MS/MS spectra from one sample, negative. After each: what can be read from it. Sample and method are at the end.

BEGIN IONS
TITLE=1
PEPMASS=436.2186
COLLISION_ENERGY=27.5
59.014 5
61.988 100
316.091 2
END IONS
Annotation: Ranked ion formulas (unconfirmed): C19H34NO10- (86% of fragment height).

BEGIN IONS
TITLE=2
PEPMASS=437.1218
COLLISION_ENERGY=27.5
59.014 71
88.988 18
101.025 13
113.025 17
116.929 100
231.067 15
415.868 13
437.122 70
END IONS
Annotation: Low-mass fragments fit 113.025 C5H5O3-, 101.025 C4H5O3-, 59.014 C2H3O2-. Commonly read as 113.025 (hexuronic acid or hexose fragment), though other structures fit.

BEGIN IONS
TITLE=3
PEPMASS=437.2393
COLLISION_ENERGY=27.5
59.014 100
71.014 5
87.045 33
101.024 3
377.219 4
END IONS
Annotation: Ranked ion formulas (unconfirmed): C20H37O10- (96% of fragment height). Low-mass fragments fit 87.045 C4H7O2-, 71.014 C3H3O2-, 59.014 C2H3O2-.

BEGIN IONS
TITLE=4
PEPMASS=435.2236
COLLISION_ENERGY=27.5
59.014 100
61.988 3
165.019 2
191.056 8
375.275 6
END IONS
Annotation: Ranked ion formulas (unconfirmed): C20H35O10- (77% of fragment height); C21H31N4O6- (85% of fragment height). If C20H35O10-: fragment formulas: 191.056 C7H11O6-, 59.014 C2H3O2-.

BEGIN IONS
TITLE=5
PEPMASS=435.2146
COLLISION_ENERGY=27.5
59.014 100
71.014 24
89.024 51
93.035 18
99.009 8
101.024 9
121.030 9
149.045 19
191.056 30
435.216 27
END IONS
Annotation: Low-mass fragments fit 101.024 C4H5O3-, 99.009 C4H3O3-, 93.035 C6H5O-, 89.024 C3H5O3-, 71.014 C3H3O2-, 59.014 C2H3O2-. Commonly read as 93.035 (phenolate), 89.024 (lactate), though other structures fit.

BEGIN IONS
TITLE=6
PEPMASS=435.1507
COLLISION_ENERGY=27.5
59.014 7 C2H3O2-
60.993 19 CHO3-
88.988 100 C2HO4-
93.035 3
107.050 9 C7H7O-
121.029 4
122.037 10 C7H6O2-•
191.056 16 C7H11O6-
229.087 17 C14H13O3-
273.076 16 C15H13O5-
END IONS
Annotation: Ion formula probably C18H27O12-. (p = 0.75).

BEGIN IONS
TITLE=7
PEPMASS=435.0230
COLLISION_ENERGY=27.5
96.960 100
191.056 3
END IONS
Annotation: Likely inorganic or metal-containing ion. (p = 0.80).

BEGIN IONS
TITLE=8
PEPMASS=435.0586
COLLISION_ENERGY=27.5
79.957 2
93.034 5 C6H5O-
96.960 100 HO4S-
173.045 3
191.056 17 C7H11O6-
337.092 3
END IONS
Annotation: Ion formula probably C16H19O12S-. (p = 0.66).

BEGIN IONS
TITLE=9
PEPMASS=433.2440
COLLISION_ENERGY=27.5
59.014 100 C2H3O2-
71.014 32 C3H3O2-
85.029 14 C4H5O2-
89.024 27 C3H5O3-
96.960 33
101.024 17 C4H5O3-
113.024 13 C5H5O3-
191.056 17 C7H11O6-
227.071 14 C14H11O3-
433.246 13 C21H37O9- precursor
END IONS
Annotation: Ion C21H37O9-, likely [M-H]- of C21H38O9; structure open. (p = 0.84).

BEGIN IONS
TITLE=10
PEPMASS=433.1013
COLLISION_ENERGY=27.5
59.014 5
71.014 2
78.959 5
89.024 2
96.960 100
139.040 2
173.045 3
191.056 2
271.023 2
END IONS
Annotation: Ranked ion formulas (unconfirmed): C14H25O13S- (87% of fragment height).

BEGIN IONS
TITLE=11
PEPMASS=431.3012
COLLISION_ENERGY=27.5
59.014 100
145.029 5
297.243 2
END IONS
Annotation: Ranked ion formulas (unconfirmed): C23H43O7- (94% of fragment height); C24H39N4O3- (100% of fragment height). If C23H43O7-: peaks explained: 145.029 C9H5O2-, 59.014 C2H3O2-.

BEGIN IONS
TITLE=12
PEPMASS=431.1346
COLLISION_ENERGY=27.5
59.014 5 C2H3O2-
93.034 2
121.029 100 C7H5O2-
183.081 3
END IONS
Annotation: Ion C22H23O9-, likely [M-H]- of C22H24O9; structure open. (p = 0.78).

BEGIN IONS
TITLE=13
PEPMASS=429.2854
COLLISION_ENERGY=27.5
59.014 100 C2H3O2-
295.228 4 C18H31O3-
END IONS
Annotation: Ion formula probably C23H41O7-. (p = 0.67).

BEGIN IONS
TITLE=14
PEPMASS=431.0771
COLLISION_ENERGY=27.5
125.097 4
133.029 34 C8H5O2-
145.029 5 C9H5O2-
201.019 7
202.999 5
253.051 5 C15H9O4-
255.030 14
337.035 17
389.067 38 C22H13O7- (C2H2O lost)
431.077 100 C24H15O8- precursor
END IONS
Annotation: Tentatively O=C1CC(c2ccc(O)cc2)c2c(cc(O)c3c(=O)cc(-c4ccc(O)c(O)c4)oc23)O1 (C24H16O8, [M-H]-). (p = 0.65).
Possible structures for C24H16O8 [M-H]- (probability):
O=C1CC(c2ccc(O)cc2)c2c(cc(O)c3c(=O)cc(-c4ccc(O)c(O)c4)oc23)O1 (0.65)
not listed (0.35)

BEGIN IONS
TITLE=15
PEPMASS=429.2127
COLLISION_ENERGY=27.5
59.014 100 C2H3O2-
71.014 9 C3H3O2-
85.030 2
89.024 13 C3H5O3-
101.024 5 C4H5O3-
113.024 4 C5H5O3-
119.035 5 C4H7O4-
137.097 3
179.056 4
END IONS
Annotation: Ion C21H33O9-, likely [M-H]- of C21H34O9; structure open. (p = 0.74).

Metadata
Species named by the depositors: Nerium oleander
Acquired on: Q Exactive
Title: Reference metabolome of Nerium oleander, several tissues, redundant spectra removed
